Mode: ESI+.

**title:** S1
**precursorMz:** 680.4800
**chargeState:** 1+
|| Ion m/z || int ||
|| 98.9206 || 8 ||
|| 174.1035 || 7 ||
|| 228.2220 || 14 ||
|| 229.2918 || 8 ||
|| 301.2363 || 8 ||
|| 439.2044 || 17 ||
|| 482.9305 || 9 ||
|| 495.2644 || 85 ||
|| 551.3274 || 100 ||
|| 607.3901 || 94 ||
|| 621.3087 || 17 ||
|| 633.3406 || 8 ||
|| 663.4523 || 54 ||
Likely Tris(2,4-di-tert-butylphenyl)phosphate, CC(C)(C)c1ccc(OP(=O)(Oc2ccc(C(C)(C)C)cc2C(C)(C)C)Oc2ccc(C(C)(C)C)cc2C(C)(C)C)c(C(C)(C)C)c1 or a close isomer (C42H63O4P, [M+NH4]+). Class: Organic phosphoric acids and derivatives. Estimated probability 0.75. RT 289 s. Collision energy 25.
Peak formulas, by exact mass: 439.2044: C26H32O4P+; 551.3274: C34H48O4P+ loss of C8H19N; 607.3901: C38H56O4P+ loss of C4H11N; 663.4523: C42H64O4P+ loss of NH3
Structure candidates for C42H63O4P [M+NH4]+, most likely first: 35% Tris(2,4-di-tert-butylphenyl)phosphate, CC(C)(C)c1ccc(OP(=O)(Oc2ccc(C(C)(C)C)cc2C(C)(C)C)Oc2ccc(C(C)(C)C)cc2C(C)(C)C)c(C(C)(C)C)c1; 4% tris(3,5-ditert-butylphenyl) phosphate, CC(C)(C)c1cc(OP(=O)(Oc2cc(C(C)(C)C)cc(C(C)(C)C)c2)Oc2cc(C(C)(C)C)cc(C(C)(C)C)c2)cc(C(C)(C)C)c1; 61% other

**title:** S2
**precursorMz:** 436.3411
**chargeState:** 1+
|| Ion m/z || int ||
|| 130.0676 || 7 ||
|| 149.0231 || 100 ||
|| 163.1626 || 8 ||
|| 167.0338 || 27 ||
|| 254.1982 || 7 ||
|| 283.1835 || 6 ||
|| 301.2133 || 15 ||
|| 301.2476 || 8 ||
Tentative composition C26H46NO4+. Class: Benzene and substituted derivatives. Estimated probability 0.85. RT 284 s. Collision energy 25.
Peak formulas, by exact mass: 149.0231: C8H5O3+; 167.0338: C8H7O4+
Structure candidates for C26H42O4 [M+NH4]+, most likely first: 16% Dinonyl phthalate, CCCCCCCCCOC(=O)c1ccccc1C(=O)OCCCCCCCCC; 7% 2-octadecoxycarbonylbenzoic acid, CCCCCCCCCCCCCCCCCCOC(=O)c1ccccc1C(=O)O; 7% Octyl decyl phthalate, CCCCCCCCCCOC(=O)c1ccccc1C(=O)OCCCCCCCC; 5% bis(2-ethylheptyl) benzene-1,2-dicarboxylate, CCCCCC(CC)COC(=O)c1ccccc1C(=O)OCC(CC)CCCCC; 4% 2-(11-methylheptadecoxycarbonyl)benzoic acid, CCCCCCC(C)CCCCCCCCCCOC(=O)c1ccccc1C(=O)O; 61% other

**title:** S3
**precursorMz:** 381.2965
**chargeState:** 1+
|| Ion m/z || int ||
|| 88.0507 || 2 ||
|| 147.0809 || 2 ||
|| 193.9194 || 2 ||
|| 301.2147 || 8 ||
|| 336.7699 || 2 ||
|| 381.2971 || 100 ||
Tentative composition C21H42NaO4+. RT 273 s. Collision energy 25.

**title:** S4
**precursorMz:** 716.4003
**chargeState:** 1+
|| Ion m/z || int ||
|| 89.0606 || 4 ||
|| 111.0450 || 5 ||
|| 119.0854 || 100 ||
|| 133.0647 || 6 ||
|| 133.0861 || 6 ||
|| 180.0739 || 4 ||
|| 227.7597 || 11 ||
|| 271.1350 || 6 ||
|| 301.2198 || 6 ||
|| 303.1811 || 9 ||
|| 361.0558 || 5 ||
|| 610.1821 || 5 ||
Small ions: 133.0861 C6H13O3+, 119.0854 C9H11+. No confident formula. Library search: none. RT 282 s. Collision energy 25.

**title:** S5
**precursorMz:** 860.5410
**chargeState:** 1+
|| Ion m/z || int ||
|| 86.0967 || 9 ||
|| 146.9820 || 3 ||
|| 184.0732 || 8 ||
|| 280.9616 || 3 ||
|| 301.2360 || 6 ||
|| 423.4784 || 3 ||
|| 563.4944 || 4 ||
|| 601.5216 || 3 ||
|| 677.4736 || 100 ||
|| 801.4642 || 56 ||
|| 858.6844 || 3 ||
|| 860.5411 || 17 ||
Likely the lipid PC 38:6;O2 (C46H80NO10P, [M+Na]+). Estimated probability 0.74. RT 285 s. Collision energy 25.
Peak formulas, by exact mass: 86.0967: C5H12N+; 860.5411: C46H80NNaO10P+ (precursor)

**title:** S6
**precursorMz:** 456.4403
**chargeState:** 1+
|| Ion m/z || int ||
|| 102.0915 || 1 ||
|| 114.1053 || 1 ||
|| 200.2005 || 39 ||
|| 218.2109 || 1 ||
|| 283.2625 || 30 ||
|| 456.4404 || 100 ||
Tentative composition C28H58NO3+. A better scan would help confirm this. Estimated probability 0.90. RT 285 s. Collision energy 25.
Peak formulas, by exact mass: 200.2005: C12H26NO+; 283.2625: C18H35O2+ loss of C10H23NO; 456.4404: C28H58NO3+ (precursor)

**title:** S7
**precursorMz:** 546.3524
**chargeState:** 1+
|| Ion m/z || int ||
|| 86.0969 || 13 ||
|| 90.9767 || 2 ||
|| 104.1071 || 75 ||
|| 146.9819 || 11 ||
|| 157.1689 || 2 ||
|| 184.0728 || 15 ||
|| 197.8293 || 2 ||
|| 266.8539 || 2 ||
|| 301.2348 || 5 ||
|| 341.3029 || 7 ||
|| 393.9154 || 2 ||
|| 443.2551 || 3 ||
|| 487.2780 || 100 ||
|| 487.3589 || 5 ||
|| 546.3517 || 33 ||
The ion is C26H54NNaO7P+. Estimated probability 1.00. RT 278 s. Collision energy 25.
Peak formulas, by exact mass: 86.0969: C5H12N+; 104.1071: C5H14NO+; 146.9819: C2H5NaO4P+; 546.3517: C26H54NNaO7P+ (precursor)

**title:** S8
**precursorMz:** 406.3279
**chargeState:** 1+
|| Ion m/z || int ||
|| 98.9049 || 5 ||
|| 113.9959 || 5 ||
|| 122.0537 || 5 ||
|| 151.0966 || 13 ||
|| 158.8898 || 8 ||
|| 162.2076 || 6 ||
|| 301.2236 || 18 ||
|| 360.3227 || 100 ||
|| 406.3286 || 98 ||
No confident formula. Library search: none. RT 277 s. Collision energy 25.

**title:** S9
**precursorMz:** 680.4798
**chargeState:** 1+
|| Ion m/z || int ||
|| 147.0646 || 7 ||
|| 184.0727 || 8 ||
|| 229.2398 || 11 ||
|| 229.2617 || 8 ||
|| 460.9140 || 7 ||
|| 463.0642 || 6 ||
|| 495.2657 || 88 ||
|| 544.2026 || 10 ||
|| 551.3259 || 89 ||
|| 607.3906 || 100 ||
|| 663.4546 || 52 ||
Likely Tris(2,4-di-tert-butylphenyl)phosphate, CC(C)(C)c1ccc(OP(=O)(Oc2ccc(C(C)(C)C)cc2C(C)(C)C)Oc2ccc(C(C)(C)C)cc2C(C)(C)C)c(C(C)(C)C)c1 or a close isomer (C42H63O4P, [M+NH4]+). Class: Organic phosphoric acids and derivatives. Estimated probability 0.75. RT 272 s. Collision energy 25.
Peak formulas, by exact mass: 184.0727: C5H15NO4P+; 495.2657: C30H40O4P+ loss of C12H27N; 607.3906: C38H56O4P+ loss of C4H11N; 663.4546: C42H64O4P+ loss of NH3
Structure candidates for C42H63O4P [M+NH4]+, most likely first: 35% Tris(2,4-di-tert-butylphenyl)phosphate, CC(C)(C)c1ccc(OP(=O)(Oc2ccc(C(C)(C)C)cc2C(C)(C)C)Oc2ccc(C(C)(C)C)cc2C(C)(C)C)c(C(C)(C)C)c1; 4% tris(3,5-ditert-butylphenyl) phosphate, CC(C)(C)c1cc(OP(=O)(Oc2cc(C(C)(C)C)cc(C(C)(C)C)c2)Oc2cc(C(C)(C)C)cc(C(C)(C)C)c2)cc(C(C)(C)C)c1; 61% other

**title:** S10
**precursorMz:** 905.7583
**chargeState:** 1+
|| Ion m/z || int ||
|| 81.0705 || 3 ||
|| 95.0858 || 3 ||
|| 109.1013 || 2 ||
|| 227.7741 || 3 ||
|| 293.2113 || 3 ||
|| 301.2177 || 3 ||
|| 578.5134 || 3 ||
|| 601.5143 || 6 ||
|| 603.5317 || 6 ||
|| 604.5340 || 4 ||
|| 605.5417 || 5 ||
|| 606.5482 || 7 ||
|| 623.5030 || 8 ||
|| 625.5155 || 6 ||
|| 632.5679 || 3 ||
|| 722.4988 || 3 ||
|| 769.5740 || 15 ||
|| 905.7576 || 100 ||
Tentative composition C59H101O6+. RT 271 s. Collision energy 25.

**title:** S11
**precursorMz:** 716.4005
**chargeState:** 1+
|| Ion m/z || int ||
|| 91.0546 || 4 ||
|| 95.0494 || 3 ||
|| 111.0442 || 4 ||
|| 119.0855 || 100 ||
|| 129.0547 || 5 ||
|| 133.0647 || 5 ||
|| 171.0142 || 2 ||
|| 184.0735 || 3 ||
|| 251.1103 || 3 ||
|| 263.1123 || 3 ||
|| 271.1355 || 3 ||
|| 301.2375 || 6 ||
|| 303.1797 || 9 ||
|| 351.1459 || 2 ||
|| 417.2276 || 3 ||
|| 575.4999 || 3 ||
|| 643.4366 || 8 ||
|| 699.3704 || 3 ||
Small ions: 129.0547 C6H9O3+, 119.0855 C9H11+. Candidate ion formulas, none certain: C39H58NO11+ (83% of fragment height); C36H62NO11S+ (86% of fragment height). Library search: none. RT 275 s. Collision energy 25.

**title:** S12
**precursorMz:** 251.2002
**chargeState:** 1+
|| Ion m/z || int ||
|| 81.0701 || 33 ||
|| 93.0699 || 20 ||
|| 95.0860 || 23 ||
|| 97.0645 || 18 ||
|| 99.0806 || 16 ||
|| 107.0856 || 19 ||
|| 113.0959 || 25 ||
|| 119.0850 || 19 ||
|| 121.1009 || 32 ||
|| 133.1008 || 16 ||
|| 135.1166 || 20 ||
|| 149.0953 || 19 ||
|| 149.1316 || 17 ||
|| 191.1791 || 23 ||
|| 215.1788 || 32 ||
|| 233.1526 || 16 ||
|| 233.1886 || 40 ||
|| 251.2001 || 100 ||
The ion is C16H27O2+. Estimated probability 1.00. RT 277 s. Collision energy 25.
Peak formulas, by exact mass: 81.0701: C6H9+ loss of C10H18O2; 93.0699: C7H9+ loss of C9H18O2; 95.0860: C7H11+ loss of C9H16O2; 97.0645: C6H9O+ loss of C10H18O; 99.0806: C6H11O+ loss of C10H16O; 107.0856: C8H11+ loss of C8H16O2; 113.0959: C7H13O+ loss of C9H14O; 119.0850: C9H11+ loss of C7H16O2; 121.1009: C9H13+ loss of C7H14O2; 133.1008: C10H13+ loss of C6H14O2; 135.1166: C10H15+ loss of C6H12O2; 191.1791: C14H23+ loss of C2H4O2; 251.2001: C16H27O2+ (precursor)

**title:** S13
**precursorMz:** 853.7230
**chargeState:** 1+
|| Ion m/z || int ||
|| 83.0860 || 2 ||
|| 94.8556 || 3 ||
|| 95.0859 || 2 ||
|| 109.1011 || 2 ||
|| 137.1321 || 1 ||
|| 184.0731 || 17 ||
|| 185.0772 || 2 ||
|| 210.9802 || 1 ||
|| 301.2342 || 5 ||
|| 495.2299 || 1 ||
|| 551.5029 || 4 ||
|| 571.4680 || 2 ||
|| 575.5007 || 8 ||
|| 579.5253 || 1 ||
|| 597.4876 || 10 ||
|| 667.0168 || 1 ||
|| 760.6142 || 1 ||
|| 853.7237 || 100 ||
Small ions: 137.1321 C10H17+, 109.1011 C8H13+, 95.0859 C7H11+, 83.0860 C6H11+. No confident formula. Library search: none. RT 274 s. Collision energy 25.

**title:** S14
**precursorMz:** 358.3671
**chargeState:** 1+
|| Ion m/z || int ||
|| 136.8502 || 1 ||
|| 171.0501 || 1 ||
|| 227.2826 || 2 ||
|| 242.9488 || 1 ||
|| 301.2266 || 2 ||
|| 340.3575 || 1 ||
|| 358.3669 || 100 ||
Tentative composition C22H48NO2+. RT 283 s. Collision energy 25.

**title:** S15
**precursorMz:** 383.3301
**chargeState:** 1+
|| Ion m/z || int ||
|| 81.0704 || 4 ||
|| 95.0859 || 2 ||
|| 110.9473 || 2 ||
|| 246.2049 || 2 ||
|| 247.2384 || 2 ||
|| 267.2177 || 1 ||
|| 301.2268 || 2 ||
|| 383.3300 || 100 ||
Tentative composition C27H43O+. RT 289 s. Collision energy 25.

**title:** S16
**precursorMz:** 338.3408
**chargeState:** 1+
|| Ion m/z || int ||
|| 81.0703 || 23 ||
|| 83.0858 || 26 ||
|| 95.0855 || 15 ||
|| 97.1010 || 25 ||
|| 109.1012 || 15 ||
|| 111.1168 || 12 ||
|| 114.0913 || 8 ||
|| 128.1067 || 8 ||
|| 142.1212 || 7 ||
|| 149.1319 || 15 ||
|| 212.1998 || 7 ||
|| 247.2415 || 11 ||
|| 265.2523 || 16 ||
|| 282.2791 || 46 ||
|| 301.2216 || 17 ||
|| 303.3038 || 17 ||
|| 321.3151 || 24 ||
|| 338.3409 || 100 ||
Ion C22H44NO+, likely [M+H]+ of C22H43NO; structure open. Estimated probability 0.88. RT 283 s. Collision energy 25.
Peak formulas, by exact mass: 81.0703: C6H9+; 83.0858: C6H11+; 95.0855: C7H11+; 97.1010: C7H13+; 109.1012: C8H13+; 111.1168: C8H15+; 114.0913: C6H12NO+; 128.1067: C7H14NO+; 149.1319: C11H17+ loss of C11H27NO; 265.2523: C18H33O+ loss of C4H11N; 282.2791: C18H36NO+ loss of C4H8; 303.3038: C22H39+ loss of H2O + NH3; 321.3151: C22H41O+ loss of NH3; 338.3409: C22H44NO+ (precursor)

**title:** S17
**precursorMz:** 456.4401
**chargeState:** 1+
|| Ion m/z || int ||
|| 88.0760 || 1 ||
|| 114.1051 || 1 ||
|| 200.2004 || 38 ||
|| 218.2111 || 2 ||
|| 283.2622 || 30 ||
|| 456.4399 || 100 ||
Tentative composition C28H58NO3+. A better scan would help confirm this. Estimated probability 0.70. RT 272 s. Collision energy 25.
Peak formulas, by exact mass: 200.2004: C12H26NO+; 218.2111: C12H28NO2+; 456.4399: C28H58NO3+ (precursor)

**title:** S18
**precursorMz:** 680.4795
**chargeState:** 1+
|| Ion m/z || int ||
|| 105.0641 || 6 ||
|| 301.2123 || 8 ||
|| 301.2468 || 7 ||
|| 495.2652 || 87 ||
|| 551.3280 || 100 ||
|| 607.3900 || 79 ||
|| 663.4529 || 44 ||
Likely Tris(2,4-di-tert-butylphenyl)phosphate, CC(C)(C)c1ccc(OP(=O)(Oc2ccc(C(C)(C)C)cc2C(C)(C)C)Oc2ccc(C(C)(C)C)cc2C(C)(C)C)c(C(C)(C)C)c1 or a close isomer (C42H63O4P, [M+NH4]+). Class: Organic phosphoric acids and derivatives. Estimated probability 0.75. RT 281 s. Collision energy 25.
Peak formulas, by exact mass: 495.2652: C30H40O4P+ loss of C12H27N; 551.3280: C34H48O4P+ loss of C8H19N; 607.3900: C38H56O4P+ loss of C4H11N; 663.4529: C42H64O4P+ loss of NH3
Structure candidates for C42H63O4P [M+NH4]+, most likely first: 35% Tris(2,4-di-tert-butylphenyl)phosphate, CC(C)(C)c1ccc(OP(=O)(Oc2ccc(C(C)(C)C)cc2C(C)(C)C)Oc2ccc(C(C)(C)C)cc2C(C)(C)C)c(C(C)(C)C)c1; 4% tris(3,5-ditert-butylphenyl) phosphate, CC(C)(C)c1cc(OP(=O)(Oc2cc(C(C)(C)C)cc(C(C)(C)C)c2)Oc2cc(C(C)(C)C)cc(C(C)(C)C)c2)cc(C(C)(C)C)c1; 61% other

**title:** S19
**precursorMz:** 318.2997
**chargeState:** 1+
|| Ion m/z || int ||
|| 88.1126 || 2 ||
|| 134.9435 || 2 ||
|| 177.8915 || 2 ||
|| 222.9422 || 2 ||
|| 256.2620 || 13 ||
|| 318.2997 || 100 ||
Tentative composition C18H40NO3+. RT 283 s. Collision energy 25.

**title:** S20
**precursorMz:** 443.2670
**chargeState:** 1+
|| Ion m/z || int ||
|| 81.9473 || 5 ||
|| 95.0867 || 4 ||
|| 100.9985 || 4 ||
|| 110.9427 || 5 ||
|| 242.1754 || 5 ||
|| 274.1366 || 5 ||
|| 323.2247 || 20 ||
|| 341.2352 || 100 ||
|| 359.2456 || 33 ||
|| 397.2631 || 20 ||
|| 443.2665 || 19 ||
Mass differences fit CH2O2 to 397.2631. Candidate ion formulas, none certain: C22H40N2O5P+ (77% of fragment height). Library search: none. RT 280 s. Collision energy 25.

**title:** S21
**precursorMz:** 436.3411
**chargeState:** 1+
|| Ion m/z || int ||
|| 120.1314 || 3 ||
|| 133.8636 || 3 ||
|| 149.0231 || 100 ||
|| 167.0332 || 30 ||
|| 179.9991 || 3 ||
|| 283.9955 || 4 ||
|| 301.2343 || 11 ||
Tentative composition C26H46NO4+. Class: Benzene and substituted derivatives. Estimated probability 0.86. RT 271 s. Collision energy 25.
Peak formulas, by exact mass: 149.0231: C8H5O3+
Structure candidates for C26H42O4 [M+NH4]+, most likely first: 16% Dinonyl phthalate, CCCCCCCCCOC(=O)c1ccccc1C(=O)OCCCCCCCCC; 8% 2-octadecoxycarbonylbenzoic acid, CCCCCCCCCCCCCCCCCCOC(=O)c1ccccc1C(=O)O; 6% Octyl decyl phthalate, CCCCCCCCCCOC(=O)c1ccccc1C(=O)OCCCCCCCC; 4% 2-(11-methylheptadecoxycarbonyl)benzoic acid, CCCCCCC(C)CCCCCCCCCCOC(=O)c1ccccc1C(=O)O; 4% bis(2-ethylheptyl) benzene-1,2-dicarboxylate, CCCCCC(CC)COC(=O)c1ccccc1C(=O)OCC(CC)CCCCC; 62% other

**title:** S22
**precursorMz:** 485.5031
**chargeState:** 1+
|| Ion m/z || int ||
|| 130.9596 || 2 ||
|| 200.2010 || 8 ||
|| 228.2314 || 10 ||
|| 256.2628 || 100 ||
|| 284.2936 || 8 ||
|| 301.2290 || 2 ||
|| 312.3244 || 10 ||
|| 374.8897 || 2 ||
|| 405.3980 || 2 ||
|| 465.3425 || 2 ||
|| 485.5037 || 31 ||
Candidate ion formulas, none certain: C30H65N2O2+ (38% of fragment height). The first would be C30H64N2O2 as [M+H]+. Assuming C30H65N2O2+: main product ions: 256.2628 C16H34NO+, 200.2010 C12H26NO+. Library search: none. RT 281 s. Collision energy 25.

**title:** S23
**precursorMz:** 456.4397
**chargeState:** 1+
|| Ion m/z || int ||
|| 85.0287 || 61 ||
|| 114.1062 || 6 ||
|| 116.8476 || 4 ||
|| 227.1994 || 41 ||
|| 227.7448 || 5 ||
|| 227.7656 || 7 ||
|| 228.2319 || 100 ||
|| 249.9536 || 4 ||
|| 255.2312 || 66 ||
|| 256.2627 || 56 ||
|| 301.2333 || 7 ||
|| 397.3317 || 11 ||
Candidate ion formulas, none certain: C28H58NO3+ (45% of fragment height). The first would be C28H57NO3 as [M+H]+. Assuming C28H58NO3+: assigned ions: 255.2312 C16H31O2+, 228.2319 C14H30NO+, 85.0287 C4H5O2+. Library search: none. RT 265 s. Collision energy 25.

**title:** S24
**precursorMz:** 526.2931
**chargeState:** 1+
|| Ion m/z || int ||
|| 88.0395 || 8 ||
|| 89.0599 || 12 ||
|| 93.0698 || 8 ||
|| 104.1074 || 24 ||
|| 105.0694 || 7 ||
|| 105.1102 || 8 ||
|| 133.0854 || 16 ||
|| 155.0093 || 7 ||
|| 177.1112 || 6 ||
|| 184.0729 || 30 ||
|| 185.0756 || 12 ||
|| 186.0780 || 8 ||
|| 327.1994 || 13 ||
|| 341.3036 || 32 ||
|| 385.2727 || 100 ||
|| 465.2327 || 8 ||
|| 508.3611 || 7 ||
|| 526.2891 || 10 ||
Tentative composition C27H45NO7P+. RT 270 s. Collision energy 25.

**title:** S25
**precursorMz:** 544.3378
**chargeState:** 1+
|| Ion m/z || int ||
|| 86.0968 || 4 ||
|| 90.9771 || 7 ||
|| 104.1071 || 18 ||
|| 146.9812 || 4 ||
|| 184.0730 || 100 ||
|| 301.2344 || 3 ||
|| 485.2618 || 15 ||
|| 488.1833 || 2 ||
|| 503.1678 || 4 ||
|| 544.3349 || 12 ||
Tentative composition C26H52NNaO7P+. Class: Glycerophospholipids. Estimated probability 0.61. RT 270 s. Collision energy 25.
Peak formulas, by exact mass: 86.0968: C5H12N+; 104.1071: C5H14NO+; 544.3349: C26H52NNaO7P+ (precursor)

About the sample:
Organism or sample type: Mus musculus
Instrument: Thermo Q Exactive Plus Orbitrap
Treatment: 24 h fasting then N-acetylcysteine
Method: positive mode, reversed phase C18
Material: liver
Time: 3 h NAC
Genotype: wild type
Sample: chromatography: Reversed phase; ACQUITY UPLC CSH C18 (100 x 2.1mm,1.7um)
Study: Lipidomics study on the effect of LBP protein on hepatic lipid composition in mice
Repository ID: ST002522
